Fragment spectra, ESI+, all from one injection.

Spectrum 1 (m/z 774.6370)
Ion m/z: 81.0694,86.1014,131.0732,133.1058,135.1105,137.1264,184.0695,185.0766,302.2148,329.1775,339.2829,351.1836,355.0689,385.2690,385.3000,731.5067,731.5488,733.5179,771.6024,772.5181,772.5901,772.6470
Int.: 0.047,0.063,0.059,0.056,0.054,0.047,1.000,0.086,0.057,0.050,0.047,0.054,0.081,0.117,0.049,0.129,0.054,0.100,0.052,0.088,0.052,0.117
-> Composition C44H89NO7P+; not identified further. A better scan would help confirm this. It comes off at 12.9 min.

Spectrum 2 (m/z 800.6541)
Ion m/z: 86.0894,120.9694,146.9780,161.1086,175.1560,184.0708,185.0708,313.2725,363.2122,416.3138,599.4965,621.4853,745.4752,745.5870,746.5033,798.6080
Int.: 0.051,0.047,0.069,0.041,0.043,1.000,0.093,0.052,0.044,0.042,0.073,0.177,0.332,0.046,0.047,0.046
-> Composition C46H91NO7P+; not identified further. A better scan would help confirm this. It comes off at 10.3 min.

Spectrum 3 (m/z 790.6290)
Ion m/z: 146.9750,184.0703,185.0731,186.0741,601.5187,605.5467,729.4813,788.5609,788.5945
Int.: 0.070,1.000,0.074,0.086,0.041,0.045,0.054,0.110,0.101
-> Composition C44H89NO8P+; not identified further. It comes off at 11.6 min.

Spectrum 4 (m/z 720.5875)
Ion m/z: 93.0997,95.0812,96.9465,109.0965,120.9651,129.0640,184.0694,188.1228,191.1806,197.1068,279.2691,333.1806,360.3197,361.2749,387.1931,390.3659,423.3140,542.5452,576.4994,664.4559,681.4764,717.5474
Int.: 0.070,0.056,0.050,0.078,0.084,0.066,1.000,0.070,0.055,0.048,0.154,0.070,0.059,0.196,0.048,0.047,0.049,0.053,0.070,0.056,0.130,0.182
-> Composition C40H83NO7P+; not identified further. It comes off at 13.0 min.

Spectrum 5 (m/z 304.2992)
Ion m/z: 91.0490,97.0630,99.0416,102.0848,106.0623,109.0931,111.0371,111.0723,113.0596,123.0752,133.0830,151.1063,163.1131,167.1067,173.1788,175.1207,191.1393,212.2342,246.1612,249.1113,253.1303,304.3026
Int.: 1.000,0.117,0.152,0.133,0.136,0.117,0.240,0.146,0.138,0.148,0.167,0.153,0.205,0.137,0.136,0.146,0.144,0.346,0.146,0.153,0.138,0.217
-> Ion formula probably C21H38N+. Much of the strong signal is not assigned to this ion. It comes off at 13.1 min.

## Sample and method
Organism or sample type: Homo sapiens
Instrument: maXis
Run details: method: Bruker maXis Impact II, C18 reversed-phase LC-MS/MS; material: sputum; clinical group: cystic fibrosis; extract: ethyl acetate and methanol
Study: Longitudinal CF Sputum Samples
Repository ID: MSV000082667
